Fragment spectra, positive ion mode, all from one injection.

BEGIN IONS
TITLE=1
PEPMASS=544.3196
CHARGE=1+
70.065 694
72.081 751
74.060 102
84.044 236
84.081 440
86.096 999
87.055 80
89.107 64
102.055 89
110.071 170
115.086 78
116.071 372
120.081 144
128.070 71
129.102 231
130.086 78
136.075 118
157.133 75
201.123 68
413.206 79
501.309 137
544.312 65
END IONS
By mass alone: 120.081 C8H10N+, 116.071 C5H10NO2+, 115.086 C5H11N2O+, 102.055 C4H8NO2+, 89.107 C4H13N2+, 87.055 C3H7N2O+, 86.096 C5H12N+, 84.081 C5H10N+, 84.044 C4H6NO+, 74.060 C3H8NO+, 72.081 C4H10N+, 70.065 C4H8N+. Commonly read as 86.096 (leucine or isoleucine immonium), 84.081 (lysine or pipecolate immonium), 84.044 (glutamate or glutamine fragment), though other structures fit. No confident formula. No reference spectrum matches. Observed at 2.3 min.

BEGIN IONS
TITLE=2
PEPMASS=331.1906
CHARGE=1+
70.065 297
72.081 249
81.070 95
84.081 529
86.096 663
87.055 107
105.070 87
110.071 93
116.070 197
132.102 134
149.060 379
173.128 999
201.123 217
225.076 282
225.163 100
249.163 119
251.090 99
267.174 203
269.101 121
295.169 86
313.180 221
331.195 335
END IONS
Losses from the precursor: H2O to 313.180, CH2O2 + H2O to 267.174. By mass alone: 116.070 C5H10NO2+, 110.071 C5H8N3+, 105.070 C8H9+, 87.055 C3H7N2O+, 86.096 C5H12N+, 84.081 C5H10N+, 81.070 C6H9+, 72.081 C4H10N+, 70.065 C4H8N+. Commonly read as 86.096 (leucine or isoleucine immonium), 84.081 (lysine or pipecolate immonium), 70.065 (proline immonium), though other structures fit. No confident formula. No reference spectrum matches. Observed at 2.3 min.

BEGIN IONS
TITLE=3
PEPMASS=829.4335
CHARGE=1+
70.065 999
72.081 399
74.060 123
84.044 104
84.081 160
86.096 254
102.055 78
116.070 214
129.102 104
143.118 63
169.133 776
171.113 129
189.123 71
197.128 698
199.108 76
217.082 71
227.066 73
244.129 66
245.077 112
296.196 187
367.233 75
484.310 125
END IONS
By mass alone: 116.070 C5H10NO2+, 102.055 C4H8NO2+, 86.096 C5H12N+, 84.081 C5H10N+, 84.044 C4H6NO+, 74.060 C3H8NO+, 72.081 C4H10N+, 70.065 C4H8N+. Commonly read as 86.096 (leucine or isoleucine immonium), 84.081 (lysine or pipecolate immonium), 70.065 (proline immonium), though other structures fit. No confident formula. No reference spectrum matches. Observed at 2.4 min.

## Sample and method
Organism or sample type: Mus musculus
MS platform: Q Exactive
This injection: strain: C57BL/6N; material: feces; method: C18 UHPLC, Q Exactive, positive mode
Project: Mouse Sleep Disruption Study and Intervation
Keywords: Sleep Disruption
